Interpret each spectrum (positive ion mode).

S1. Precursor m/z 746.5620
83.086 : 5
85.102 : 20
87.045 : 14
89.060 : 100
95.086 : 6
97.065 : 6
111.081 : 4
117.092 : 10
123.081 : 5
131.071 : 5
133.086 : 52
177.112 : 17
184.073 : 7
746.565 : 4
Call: Likely formula C37H76O13 ([M+NH4]+, ion C37H80NO13+). Confidence 0.75. Observed at 656 s.
Possible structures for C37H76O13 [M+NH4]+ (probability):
  CCCCCCCCCCCCCOCCOCCOCCOCCOCCOCCOCCOCCOCCOCCOCCOCCO, p=0.37
  CC(C)CCCCCCCCCCOCCOCCOCCOCCOCCOCCOCCOCCOCCOCCOCCOCCO, p=0.04
  something else, p=0.59
Fragment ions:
  83.086 C6H11+
  85.102 C6H13+
  87.045 C4H7O2+
  89.060 C4H9O2+
  95.086 C7H11+
  97.065 C6H9O+
  111.081 C7H11O+
  117.092 C6H13O2+
  131.071 C6H11O3+
  133.086 C6H13O3+
  177.112 C8H17O4+
  746.565 C37H80NO13+ precursor

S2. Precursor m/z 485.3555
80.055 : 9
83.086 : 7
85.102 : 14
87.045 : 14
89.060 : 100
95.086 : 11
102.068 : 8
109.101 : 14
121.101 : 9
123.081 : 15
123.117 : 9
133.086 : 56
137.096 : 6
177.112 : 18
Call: Fragments with one fitting formula: 133.086 C6H13O3+, 123.117 C9H15+, 109.101 C8H13+, 95.086 C7H11+, 89.060 C4H9O2+, 87.045 C4H7O2+, 85.102 C6H13+, 83.086 C6H11+. Often a marker: 133.086 (polyethylene glycol unit), 89.060 (polyethylene glycol unit); isomers are possible. No confident formula. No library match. Observed at 643 s.

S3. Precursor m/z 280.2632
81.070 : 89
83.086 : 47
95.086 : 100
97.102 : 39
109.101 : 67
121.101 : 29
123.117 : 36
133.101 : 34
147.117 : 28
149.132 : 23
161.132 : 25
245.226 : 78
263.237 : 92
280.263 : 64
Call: Probably FA 18:2 amide, C18H33NO, as [M+H]+. Confidence 0.79. Observed at 650 s.
Fragment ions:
  81.070 C6H9+
  83.086 C6H11+
  95.086 C7H11+
  97.102 C7H13+
  109.101 C8H13+
  123.117 C9H15+
  133.101 C10H13+
  147.117 C11H15+
  149.132 C11H17+
  245.226 C18H29+ (H2O + NH3 lost)
  280.263 C18H34NO+ precursor

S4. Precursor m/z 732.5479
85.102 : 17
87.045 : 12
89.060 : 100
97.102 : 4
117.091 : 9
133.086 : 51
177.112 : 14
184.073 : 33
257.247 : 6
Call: Fragments with one fitting formula: 133.086 C6H13O3+, 117.091 C6H13O2+, 89.060 C4H9O2+, 87.045 C4H7O2+, 85.102 C6H13+. Often a marker: 133.086 (polyethylene glycol unit), 89.060 (polyethylene glycol unit); isomers are possible. No confident formula. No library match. Observed at 642 s.

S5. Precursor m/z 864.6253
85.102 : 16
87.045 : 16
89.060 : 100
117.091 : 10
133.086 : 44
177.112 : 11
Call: Likely formula C42H86O16 ([M+NH4]+, ion C42H90NO16+). Likely class: Organooxygen compounds. Confidence 0.90. Observed at 641 s.
Possible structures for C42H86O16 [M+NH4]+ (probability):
  CCCCCCCCCCCCOCCOCCOCCOCCOCCOCCOCCOCCOCCOCCOCCOCCOCCOCCOCCO, p=0.30
  something else, p=0.70
Fragment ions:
  85.102 C6H13+
  87.045 C4H7O2+
  89.060 C4H9O2+
  117.091 C6H13O2+
  133.086 C6H13O3+
  177.112 C8H17O4+

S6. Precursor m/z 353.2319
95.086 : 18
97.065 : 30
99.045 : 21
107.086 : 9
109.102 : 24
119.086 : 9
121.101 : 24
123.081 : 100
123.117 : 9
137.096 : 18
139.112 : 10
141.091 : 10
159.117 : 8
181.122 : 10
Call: Likely formula C20H32O5 ([M+H]+, ion C20H33O5+). Confidence 0.75. Observed at 580 s.
Fragment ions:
  95.086 C7H11+
  97.065 C6H9O+
  99.045 C5H7O2+
  107.086 C8H11+
  109.102 C8H13+
  119.086 C9H11+
  123.117 C9H15+
  139.112 C9H15O+
  141.091 C8H13O2+
  159.117 C12H15+
  181.122 C11H17O2+

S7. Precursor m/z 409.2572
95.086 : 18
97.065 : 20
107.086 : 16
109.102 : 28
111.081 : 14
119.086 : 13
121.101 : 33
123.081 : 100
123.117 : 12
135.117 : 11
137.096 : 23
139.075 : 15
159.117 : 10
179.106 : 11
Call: Tentative composition C21H38NaO6+. This ion alone may not settle the call. Confidence 0.86. Observed at 590 s.
Fragment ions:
  95.086 C7H11+
  97.065 C6H9O+
  107.086 C8H11+
  109.102 C8H13+
  111.081 C7H11O+
  119.086 C9H11+
  123.117 C9H15+
  135.117 C10H15+
  139.075 C8H11O2+
  159.117 C12H15+
  179.106 C11H15O2+

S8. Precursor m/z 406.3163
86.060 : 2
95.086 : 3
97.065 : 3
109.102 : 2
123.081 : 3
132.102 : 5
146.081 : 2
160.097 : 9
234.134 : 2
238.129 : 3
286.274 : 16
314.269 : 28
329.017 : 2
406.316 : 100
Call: Tentative composition C21H44NO6+. Confidence 0.80. Observed at 566 s.
Fragment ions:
  86.060 C4H8NO+
  95.086 C7H11+
  97.065 C6H9O+
  109.102 C8H13+
  132.102 C6H14NO2+
  146.081 C6H12NO3+
  160.097 C7H14NO3+
  234.134 C10H20NO5+
  238.129 C9H20NO6+
  286.274 C17H36NO2+
  406.316 C21H44NO6+ precursor

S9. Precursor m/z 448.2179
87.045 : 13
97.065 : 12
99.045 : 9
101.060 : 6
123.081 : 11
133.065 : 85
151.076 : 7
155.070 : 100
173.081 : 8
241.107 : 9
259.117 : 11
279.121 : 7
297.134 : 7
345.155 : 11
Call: Tentative composition C20H34NO10+. The call may need more than this one scan. Confidence 0.60. Observed at 573 s.
Fragment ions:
  87.045 C4H7O2+
  97.065 C6H9O+
  99.045 C5H7O2+
  101.060 C5H9O2+
  133.065 C9H9O+
  151.076 C9H11O2+
  155.070 C8H11O3+
  173.081 C8H13O4+
  241.107 C12H17O5+
  297.134 C15H21O6+
  345.155 C16H25O8+

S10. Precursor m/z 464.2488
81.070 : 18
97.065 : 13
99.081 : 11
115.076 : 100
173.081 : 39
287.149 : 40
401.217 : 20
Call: Tentative composition C21H38NO10+. Confidence 0.64. Observed at 586 s.
Fragment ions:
  81.070 C6H9+
  97.065 C6H9O+
  99.081 C6H11O+
  115.076 C6H11O2+
  173.081 C8H13O4+
  401.217 C20H33O8+ (CH5NO2 lost)

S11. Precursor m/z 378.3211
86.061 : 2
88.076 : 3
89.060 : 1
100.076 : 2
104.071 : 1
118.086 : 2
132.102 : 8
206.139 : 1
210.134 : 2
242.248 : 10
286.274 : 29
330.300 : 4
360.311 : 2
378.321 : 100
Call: Likely formula C20H44NO5 ([M]+, ion C20H44NO5+). Observed at 541 s.

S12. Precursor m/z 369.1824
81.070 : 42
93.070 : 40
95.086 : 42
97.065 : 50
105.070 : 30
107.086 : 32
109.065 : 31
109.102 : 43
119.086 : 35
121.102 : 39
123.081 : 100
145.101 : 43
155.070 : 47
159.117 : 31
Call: Tentative formulas, best first: C19H30O5P+, score 0.75. If right, neutral C19H29O5P, [M+H]+. Under C19H30O5P+: fragment formulas: 159.117 C12H15+, 145.101 C11H13+, 119.086 C9H11+, 109.102 C8H13+, 109.065 C7H9O+, 107.086 C8H11+, 105.070 C8H9+, 97.065 C6H9O+, 95.086 C7H11+, 93.070 C7H9+, 81.070 C6H9+. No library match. Observed at 567 s.

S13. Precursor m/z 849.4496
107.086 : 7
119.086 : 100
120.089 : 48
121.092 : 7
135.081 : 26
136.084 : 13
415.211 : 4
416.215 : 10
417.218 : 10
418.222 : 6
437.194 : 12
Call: Fragments with one fitting formula: 135.081 C9H11O+, 119.086 C9H11+, 107.086 C8H11+. No confident formula. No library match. Observed at 577 s.

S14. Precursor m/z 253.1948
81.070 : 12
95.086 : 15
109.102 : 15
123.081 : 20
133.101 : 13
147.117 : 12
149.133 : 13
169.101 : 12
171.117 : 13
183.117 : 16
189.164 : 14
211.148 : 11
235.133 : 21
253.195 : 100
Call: Tentative composition C19H25+. The call may need more than this one scan. Confidence 0.84. Observed at 615 s.
Fragment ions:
  81.070 C6H9+
  95.086 C7H11+
  109.102 C8H13+
  133.101 C10H13+
  147.117 C11H15+
  149.133 C11H17+
  169.101 C13H13+ (C6H12 lost)
  171.117 C13H15+ (C6H10 lost)
  183.117 C14H15+ (C5H10 lost)
  189.164 C14H21+ (C5H4 lost)
  211.148 C16H19+ (C3H6 lost)
  253.195 C19H25+ precursor

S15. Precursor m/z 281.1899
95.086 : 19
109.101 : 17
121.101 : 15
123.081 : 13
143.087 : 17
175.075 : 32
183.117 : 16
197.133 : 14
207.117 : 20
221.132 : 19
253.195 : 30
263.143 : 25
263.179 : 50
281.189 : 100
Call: Composition C20H25O+; not identified further. Confidence 1.00. Observed at 614 s.
Fragment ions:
  95.086 C7H11+
  109.101 C8H13+
  143.087 C11H11+
  183.117 C14H15+ (C6H10O lost)
  197.133 C15H17+ (C5H8O lost)
  207.117 C16H15+ (C4H10O lost)
  221.132 C17H17+ (C3H8O lost)
  253.195 C19H25+ (CO lost)
  281.189 C20H25O+ precursor

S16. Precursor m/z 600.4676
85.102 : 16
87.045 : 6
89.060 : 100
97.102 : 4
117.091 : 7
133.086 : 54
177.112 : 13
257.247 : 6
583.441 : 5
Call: [M+NH4]+ of C30H62O10; a weak lead is CCCCCCCCCCOCC(C)OCC(C)OCCOCCOCCOCCOCCOCCOCCO or something close to it. Confidence 0.50. Observed at 654 s.
Possible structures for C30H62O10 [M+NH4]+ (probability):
  CCCCCCCCCCOCC(C)OCC(C)OCCOCCOCCOCCOCCOCCOCCO, p=0.50
  Polidocanol, CCCCCCCCCCCCOCCOCCOCCOCCOCCOCCOCCOCCOCCO, p=0.03
  something else, p=0.47
Fragment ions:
  85.102 C6H13+
  87.045 C4H7O2+
  89.060 C4H9O2+
  97.102 C7H13+
  117.091 C6H13O2+
  133.086 C6H13O3+
  177.112 C8H17O4+

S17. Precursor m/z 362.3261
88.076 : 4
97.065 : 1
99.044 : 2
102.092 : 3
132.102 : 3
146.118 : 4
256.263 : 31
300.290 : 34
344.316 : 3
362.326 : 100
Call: Composition C20H44NO4+; not identified further. Confidence 1.00. Observed at 542 s.
Fragment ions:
  88.076 C4H10NO+
  97.065 C6H9O+
  99.044 C5H7O2+
  102.092 C5H12NO+
  132.102 C6H14NO2+
  146.118 C7H16NO2+
  256.263 C16H34NO+
  344.316 C20H42NO3+ (H2O lost)
  362.326 C20H44NO4+ precursor

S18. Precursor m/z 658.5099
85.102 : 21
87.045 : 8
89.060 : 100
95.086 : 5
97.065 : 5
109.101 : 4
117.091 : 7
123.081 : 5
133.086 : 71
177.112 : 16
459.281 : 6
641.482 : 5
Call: [M+NH4]+ of C33H68O11; a weak lead is C13-Alcohol-10-ethoxylate, CCCCCCCCCCCCCOCCOCCOCCOCCOCCOCCOCCOCCOCCOCCO or something close to it. Confidence 0.52. Observed at 653 s.
Possible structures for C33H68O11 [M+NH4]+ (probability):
  C13-Alcohol-10-ethoxylate, CCCCCCCCCCCCCOCCOCCOCCOCCOCCOCCOCCOCCOCCOCCO, p=0.41
  CC(C)CCCCCCCCCCOCCOCCOCCOCCOCCOCCOCCOCCOCCOCCO, p=0.05
  something else, p=0.54
Fragment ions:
  85.102 C6H13+
  87.045 C4H7O2+
  89.060 C4H9O2+
  95.086 C7H11+
  97.065 C6H9O+
  109.101 C8H13+
  117.091 C6H13O2+
  133.086 C6H13O3+
  177.112 C8H17O4+
  459.281 C20H43O11+

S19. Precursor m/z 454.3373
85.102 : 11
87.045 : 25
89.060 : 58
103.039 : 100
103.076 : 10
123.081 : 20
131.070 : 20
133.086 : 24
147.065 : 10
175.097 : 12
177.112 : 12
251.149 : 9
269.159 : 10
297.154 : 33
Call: [M+NH4]+ of C22H44O8; a weak lead is CCCCCCCCCCOCCOCCOCCOCCOCCOCC(=O)O or something close to it. Confidence 0.51. Observed at 616 s.
Possible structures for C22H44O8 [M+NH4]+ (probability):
  CCCCCCCCCCOCCOCCOCCOCCOCCOCC(=O)O, p=0.51
  something else, p=0.49
Fragment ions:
  85.102 C6H13+
  87.045 C4H7O2+
  89.060 C4H9O2+
  103.039 C4H7O3+
  103.076 C5H11O2+
  131.070 C6H11O3+
  133.086 C6H13O3+
  147.065 C6H11O4+
  175.097 C8H15O4+
  177.112 C8H17O4+
  251.149 C11H23O6+
  297.154 C12H25O8+

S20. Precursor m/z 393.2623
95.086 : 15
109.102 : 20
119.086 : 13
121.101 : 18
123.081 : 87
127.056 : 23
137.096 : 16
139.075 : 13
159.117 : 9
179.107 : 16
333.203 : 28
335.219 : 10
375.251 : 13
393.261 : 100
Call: Fragments with one fitting formula: 119.086 C9H11+, 109.102 C8H13+, 95.086 C7H11+. No confident formula. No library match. Observed at 593 s.

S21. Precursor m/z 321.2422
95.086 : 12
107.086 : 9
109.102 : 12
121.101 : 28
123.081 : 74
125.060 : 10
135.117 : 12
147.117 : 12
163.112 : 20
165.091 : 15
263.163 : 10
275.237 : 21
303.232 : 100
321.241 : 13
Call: Likely formula C20H32O3 ([M+H]+, ion C20H33O3+). Confidence 0.86. Observed at 572 s.
Possible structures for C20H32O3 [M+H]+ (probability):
  12,15-Epoxy-13,14-dimethyloctadeca-12,14,16-trienoic acid, CC=Cc1oc(CCCCCCCCCCC(=O)O)c(C)c1C, p=0.40
  6-Oxocativic acid, CC1=CC(=O)C2C(C)(C)CCCC2(C)C1CCC(C)CC(=O)O, p=0.06
  something else, p=0.54
Fragment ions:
  95.086 C7H11+
  107.086 C8H11+
  109.102 C8H13+
  125.060 C7H9O2+
  135.117 C10H15+
  147.117 C11H15+
  163.112 C11H15O+
  165.091 C10H13O2+
  275.237 C19H31O+ (CH2O2 lost)
  321.241 C20H33O3+ precursor

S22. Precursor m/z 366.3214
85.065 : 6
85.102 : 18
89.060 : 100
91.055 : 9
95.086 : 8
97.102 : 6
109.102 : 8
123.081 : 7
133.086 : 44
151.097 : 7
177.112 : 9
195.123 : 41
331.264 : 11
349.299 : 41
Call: [M+NH4]+ of C19H40O5; a weak lead is 2-[2-[2-(2-undecoxyethoxy)ethoxy]ethoxy]ethanol, CCCCCCCCCCCOCCOCCOCCOCCO or something close to it. Confidence 0.51. Observed at 637 s.
Possible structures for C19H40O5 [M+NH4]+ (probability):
  2-[2-[2-(2-undecoxyethoxy)ethoxy]ethoxy]ethanol, CCCCCCCCCCCOCCOCCOCCOCCO, p=0.27
  something else, p=0.73
Fragment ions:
  85.065 C5H9O+
  85.102 C6H13+
  91.055 C7H7+
  95.086 C7H11+
  97.102 C7H13+
  109.102 C8H13+
  151.097 C6H15O4+
  195.123 C8H19O5+

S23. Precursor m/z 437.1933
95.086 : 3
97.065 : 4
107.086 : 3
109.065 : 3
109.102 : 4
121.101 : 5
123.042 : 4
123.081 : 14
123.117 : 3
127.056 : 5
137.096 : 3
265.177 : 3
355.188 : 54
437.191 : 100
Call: Fragments with one fitting formula: 123.117 C9H15+, 109.102 C8H13+, 109.065 C7H9O+, 107.086 C8H11+, 97.065 C6H9O+, 95.086 C7H11+. No confident formula. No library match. Observed at 567 s.

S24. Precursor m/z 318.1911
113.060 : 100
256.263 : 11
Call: Tentative composition C15H28NO6+. Confidence 0.90. Observed at 550 s.
Fragment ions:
  113.060 C6H9O2+

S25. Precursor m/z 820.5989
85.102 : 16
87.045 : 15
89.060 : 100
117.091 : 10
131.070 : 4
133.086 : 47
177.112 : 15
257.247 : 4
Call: [M+NH4]+ of C40H82O15; a weak lead is CCCCCCCCCCCCOCCOCCOCCOCCOCCOCCOCCOCCOCCOCCOCCOCCOCCOCCO or something close to it. Likely class: Organooxygen compounds. Confidence 0.56. Observed at 642 s.
Possible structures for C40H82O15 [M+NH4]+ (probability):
  CCCCCCCCCCCCOCCOCCOCCOCCOCCOCCOCCOCCOCCOCCOCCOCCOCCOCCO, p=0.56
  something else, p=0.44
Fragment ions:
  85.102 C6H13+
  87.045 C4H7O2+
  89.060 C4H9O2+
  117.091 C6H13O2+
  131.070 C6H11O3+
  133.086 C6H13O3+
  177.112 C8H17O4+

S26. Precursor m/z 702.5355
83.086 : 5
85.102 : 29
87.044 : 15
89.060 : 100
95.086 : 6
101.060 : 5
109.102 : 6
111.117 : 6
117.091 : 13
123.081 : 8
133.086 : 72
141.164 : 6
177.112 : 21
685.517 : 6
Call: Likely formula C35H72O12 ([M+NH4]+, ion C35H76NO12+). Confidence 0.78. Observed at 655 s.
Possible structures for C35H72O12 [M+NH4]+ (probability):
  CCCCCCCCCCCCCOCCOCCOCCOCCOCCOCCOCCOCCOCCOCCOCCO, p=0.47
  CC(C)CCCCCCCCCCOCCOCCOCCOCCOCCOCCOCCOCCOCCOCCOCCO, p=0.04
  something else, p=0.49
Fragment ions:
  83.086 C6H11+
  85.102 C6H13+
  87.044 C4H7O2+
  89.060 C4H9O2+
  95.086 C7H11+
  101.060 C5H9O2+
  109.102 C8H13+
  111.117 C8H15+
  117.091 C6H13O2+
  133.086 C6H13O3+
  141.164 C10H21+
  177.112 C8H17O4+

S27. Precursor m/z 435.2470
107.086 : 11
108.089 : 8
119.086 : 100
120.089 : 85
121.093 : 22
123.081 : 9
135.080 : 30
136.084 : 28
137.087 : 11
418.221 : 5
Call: Fragments with one fitting formula: 135.080 C9H11O+, 119.086 C9H11+, 107.086 C8H11+. No confident formula. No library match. Observed at 578 s.

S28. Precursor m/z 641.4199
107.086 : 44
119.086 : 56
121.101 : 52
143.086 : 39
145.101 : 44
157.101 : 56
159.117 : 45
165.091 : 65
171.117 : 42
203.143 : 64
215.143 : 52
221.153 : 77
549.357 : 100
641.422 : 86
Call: Composition C42H57O5+; not identified further. Confidence 0.95. Observed at 617 s.
Possible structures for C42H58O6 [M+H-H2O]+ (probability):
  Fucoxanthin, CC(=O)OC1CC(C)(C)C(=C=CC(C)=CC=CC(C)=CC=CC=C(C)C=CC=C(C)C(=O)CC23OC2(C)CC(O)CC3(C)C)C(C)(O)C1, p=0.23
  something else, p=0.77
Fragment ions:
  107.086 C8H11+
  119.086 C9H11+
  143.086 C11H11+
  145.101 C11H13+
  157.101 C12H13+
  159.117 C12H15+
  165.091 C10H13O2+
  171.117 C13H15+
  203.143 C14H19O+
  215.143 C15H19O+
  549.357 C35H49O5+ (C7H8 lost)
  641.422 C42H57O5+ precursor

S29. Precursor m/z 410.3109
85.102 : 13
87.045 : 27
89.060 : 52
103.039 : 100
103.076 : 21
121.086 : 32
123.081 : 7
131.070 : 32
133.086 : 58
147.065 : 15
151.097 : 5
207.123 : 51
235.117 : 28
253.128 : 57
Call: [M+NH4]+ of C20H40O7; a weak lead is 2-[2-[2-[2-(2-decoxyethoxy)ethoxy]ethoxy]ethoxy]acetic acid, CCCCCCCCCCOCCOCCOCCOCCOCC(=O)O or something close to it. Confidence 0.61. Observed at 615 s.
Possible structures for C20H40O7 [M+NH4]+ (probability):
  2-[2-[2-[2-(2-decoxyethoxy)ethoxy]ethoxy]ethoxy]acetic acid, CCCCCCCCCCOCCOCCOCCOCCOCC(=O)O, p=0.61
  something else, p=0.39
Fragment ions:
  85.102 C6H13+
  87.045 C4H7O2+
  89.060 C4H9O2+
  103.039 C4H7O3+
  103.076 C5H11O2+
  131.070 C6H11O3+
  133.086 C6H13O3+
  147.065 C6H11O4+
  151.097 C6H15O4+
  207.123 C9H19O5+
  253.128 C10H21O7+

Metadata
Source given for the study: environmental samples
MS platform: Q Exactive
Method: positive mode
Title: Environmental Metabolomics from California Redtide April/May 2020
